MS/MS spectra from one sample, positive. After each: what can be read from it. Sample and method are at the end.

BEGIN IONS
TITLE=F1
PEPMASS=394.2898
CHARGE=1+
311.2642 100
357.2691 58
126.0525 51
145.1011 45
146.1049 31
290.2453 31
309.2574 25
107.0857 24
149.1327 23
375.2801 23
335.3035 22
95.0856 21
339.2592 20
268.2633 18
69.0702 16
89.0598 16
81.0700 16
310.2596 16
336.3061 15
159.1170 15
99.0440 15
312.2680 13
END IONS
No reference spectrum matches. Formula: undetermined. Low-mass fragments fit 159.1170 C12H15+, 149.1327 C11H17+, 145.1011 C11H13+, 107.0857 C8H11+, 99.0440 C5H7O2+, 95.0856 C7H11+, 89.0598 C4H9O2+, 81.0700 C6H9+, 69.0702 C5H9+. Often a marker: 89.0598 (polyethylene glycol unit); isomers are possible. Retention 4.7 min.

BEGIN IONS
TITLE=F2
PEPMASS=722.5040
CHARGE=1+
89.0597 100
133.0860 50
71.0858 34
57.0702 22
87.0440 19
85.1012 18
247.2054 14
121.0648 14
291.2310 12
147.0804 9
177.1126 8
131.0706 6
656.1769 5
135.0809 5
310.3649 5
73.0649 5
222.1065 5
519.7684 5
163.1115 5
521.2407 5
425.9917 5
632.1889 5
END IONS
[M+NH4]+ of C37H68O12; a weak lead is CCCCCCCCCc1ccc(OCCOCCOCCOCCOCCOCCOCCOCCOCCOCCOCCO)cc1 or something close to it. Class: Phenol ethers. Estimated probability 0.52. Retention 5.8 min.
Peaks:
- 57.0702: C4H9+
- 71.0858: C5H11+
- 73.0649: C4H9O+
- 85.1012: C6H13+
- 87.0440: C4H7O2+
- 89.0597: C4H9O2+
- 121.0648: C8H9O+
- 131.0706: C6H11O3+
- 133.0860: C6H13O3+
- 135.0809: C9H11O+
- 147.0804: C10H11O+
- 163.1115: C11H15O+
- 177.1126: C8H17O4+
- 247.2054: C17H27O+
- 291.2310: C19H31O2+
Structure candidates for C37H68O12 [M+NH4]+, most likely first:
- CCCCCCCCCc1ccc(OCCOCCOCCOCCOCCOCCOCCOCCOCCOCCOCCO)cc1 37%
- CCCCCCC(C)(C)c1ccc(OCCOCCOCCOCCOCCOCCOCCOCCOCCOCCOCCO)cc1 11%
- CCC(C)CCC(CC)c1ccc(OCCOCCOCCOCCOCCOCCOCCOCCOCCOCCOCCO)cc1 6%
- other 46%

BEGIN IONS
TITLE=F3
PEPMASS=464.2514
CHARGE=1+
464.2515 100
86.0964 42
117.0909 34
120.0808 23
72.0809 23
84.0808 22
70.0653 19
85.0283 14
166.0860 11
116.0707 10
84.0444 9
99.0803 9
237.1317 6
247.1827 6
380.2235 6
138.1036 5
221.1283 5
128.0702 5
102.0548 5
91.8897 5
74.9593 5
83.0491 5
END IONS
Likely formula C25H35N3O4 ([M+Na]+, ion C25H35N3NaO4+). Another ion of the same compound would help confirm this. Estimated probability 0.88. Retention 2.6 min.
Peaks:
- 70.0653: C4H8N+
- 72.0809: C4H10N+
- 83.0491: C5H7O+
- 84.0444: C4H6NO+
- 84.0808: C5H10N+
- 85.0283: C4H5O2+
- 86.0964: C5H12N+
- 99.0803: C6H11O+
- 102.0548: C4H8NO2+
- 116.0707: C5H10NO2+
- 117.0909: C6H13O2+
- 120.0808: C8H10N+
- 128.0702: C6H10NO2+
- 166.0860: C9H12NO2+
- 221.1283: C12H17N2O2+
- 380.2235: C24H30NO3+ (CH5N2NaO lost)
- 464.2515: C25H35N3NaO4+ precursor

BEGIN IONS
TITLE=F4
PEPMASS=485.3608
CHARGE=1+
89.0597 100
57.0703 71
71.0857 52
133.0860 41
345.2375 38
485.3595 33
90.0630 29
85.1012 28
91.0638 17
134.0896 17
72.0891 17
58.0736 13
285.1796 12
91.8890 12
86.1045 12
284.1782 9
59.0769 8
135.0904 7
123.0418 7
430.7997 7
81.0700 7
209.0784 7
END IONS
Likely formula C29H50O4 ([M+Na]+, ion C29H50NaO4+). Another ion of the same compound would help confirm this. Estimated probability 0.87. Retention 6.0 min.
Peaks:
- 57.0703: C4H9+
- 71.0857: C5H11+
- 81.0700: C6H9+
- 85.1012: C6H13+
- 123.0418: C5H8NaO2+
- 209.0784: C9H14NaO4+
- 485.3595: C29H50NaO4+ precursor

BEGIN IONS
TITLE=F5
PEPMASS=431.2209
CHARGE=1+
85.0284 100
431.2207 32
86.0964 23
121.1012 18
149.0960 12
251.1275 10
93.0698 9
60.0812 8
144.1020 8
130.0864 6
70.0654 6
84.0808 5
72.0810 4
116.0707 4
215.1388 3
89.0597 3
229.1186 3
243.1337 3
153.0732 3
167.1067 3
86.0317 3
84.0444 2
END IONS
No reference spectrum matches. Tentative formulas, best first: C20H35N2O6S+, score 0.53. If right, neutral C20H34N2O6S, [M+H]+. If C20H35N2O6S+: assigned ions: 251.1275 C14H19O4+, 149.0960 C10H13O+, 144.1020 C7H14NO2+, 130.0864 C6H12NO2+, 121.1012 C9H13+, 93.0698 C7H9+, 86.0964 C5H12N+, 85.0284 C4H5O2+, 84.0808 C5H10N+, 72.0810 C4H10N+, 70.0654 C4H8N+, 60.0812 C3H10N+. Retention 2.4 min.

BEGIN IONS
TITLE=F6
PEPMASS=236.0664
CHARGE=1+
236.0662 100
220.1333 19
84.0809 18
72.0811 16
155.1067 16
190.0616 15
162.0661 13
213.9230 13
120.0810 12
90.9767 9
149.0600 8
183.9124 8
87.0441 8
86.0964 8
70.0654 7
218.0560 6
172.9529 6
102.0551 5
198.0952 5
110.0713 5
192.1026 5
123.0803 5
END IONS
Best ion formula, uncertain: C10H10N3O4+. A better scan would help confirm this. Retention 0.9 min.

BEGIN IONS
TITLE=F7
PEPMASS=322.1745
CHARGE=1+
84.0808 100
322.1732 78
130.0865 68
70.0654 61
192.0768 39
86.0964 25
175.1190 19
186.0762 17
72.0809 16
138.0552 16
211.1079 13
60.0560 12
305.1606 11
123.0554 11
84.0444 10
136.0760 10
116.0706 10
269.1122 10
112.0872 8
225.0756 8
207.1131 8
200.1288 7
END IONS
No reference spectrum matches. Formula: undetermined. Low-mass fragments fit 138.0552 C7H8NO2+, 136.0760 C8H10NO+, 130.0865 C6H12NO2+, 123.0554 C6H7N2O+, 116.0706 C5H10NO2+, 112.0872 C5H10N3+, 86.0964 C5H12N+, 84.0808 C5H10N+, 84.0444 C4H6NO+, 72.0809 C4H10N+, 70.0654 C4H8N+. Often a marker: 86.0964 (leucine or isoleucine immonium), 84.0808 (lysine or pipecolate immonium), 70.0654 (proline immonium); isomers are possible. Retention 0.5 min.

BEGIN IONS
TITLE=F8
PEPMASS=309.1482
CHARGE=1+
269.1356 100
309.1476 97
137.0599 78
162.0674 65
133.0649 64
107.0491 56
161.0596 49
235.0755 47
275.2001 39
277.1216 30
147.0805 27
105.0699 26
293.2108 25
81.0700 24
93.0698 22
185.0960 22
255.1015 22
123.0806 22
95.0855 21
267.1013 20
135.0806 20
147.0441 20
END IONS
Best ion formula, uncertain: C20H21O3+. Estimated probability 0.81. Retention 4.5 min.
Peaks:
- 81.0700: C6H9+
- 93.0698: C7H9+
- 95.0855: C7H11+
- 105.0699: C8H9+
- 107.0491: C7H7O+
- 123.0806: C8H11O+ (C12H10O2 lost)
- 133.0649: C9H9O+ (C11H12O2 lost)
- 135.0806: C9H11O+ (C11H10O2 lost)
- 137.0599: C8H9O2+ (C12H12O lost)
- 147.0441: C9H7O2+ (C11H14O lost)
- 147.0805: C10H11O+ (C10H10O2 lost)
- 161.0596: C10H9O2+ (C10H12O lost)
- 162.0674: C10H10O2+•
- 185.0960: C13H13O+ (C7H8O2 lost)
- 235.0755: C16H11O2+ (C4H10O lost)
- 255.1015: C16H15O3+ (C4H6 lost)
- 267.1013: C17H15O3+ (C3H6 lost)
- 277.1216: C19H17O2+ (CH4O lost)
- 309.1476: C20H21O3+ precursor
Structure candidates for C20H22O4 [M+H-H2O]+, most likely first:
- Galeon, COc1cc2ccc1Oc1cc(ccc1O)CCC(=O)CCCC2 10%
- other 90%

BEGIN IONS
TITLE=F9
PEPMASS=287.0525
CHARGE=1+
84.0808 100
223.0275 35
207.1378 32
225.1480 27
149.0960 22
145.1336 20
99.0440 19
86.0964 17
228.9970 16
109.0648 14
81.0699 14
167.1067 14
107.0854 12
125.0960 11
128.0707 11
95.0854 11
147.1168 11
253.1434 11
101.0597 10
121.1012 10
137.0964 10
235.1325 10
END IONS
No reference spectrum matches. Formula: undetermined. Low-mass fragments fit 128.0707 C6H10NO2+, 109.0648 C7H9O+, 101.0597 C5H9O2+, 99.0440 C5H7O2+, 86.0964 C5H12N+, 84.0808 C5H10N+, 81.0699 C6H9+. Often a marker: 86.0964 (leucine or isoleucine immonium), 84.0808 (lysine or pipecolate immonium); isomers are possible. Retention 2.7 min.

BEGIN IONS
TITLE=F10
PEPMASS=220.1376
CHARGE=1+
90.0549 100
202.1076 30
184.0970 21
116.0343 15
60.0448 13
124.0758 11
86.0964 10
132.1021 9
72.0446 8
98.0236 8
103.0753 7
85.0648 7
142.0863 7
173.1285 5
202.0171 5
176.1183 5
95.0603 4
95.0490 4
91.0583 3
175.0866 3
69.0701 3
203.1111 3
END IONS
Likely formula C9H18N2O4 ([M+H]+, ion C9H19N2O4+). Class: Carboxylic acids and derivatives. The selected precursor is its M+1 isotope peak. Estimated probability 0.88. Retention 0.6 min.
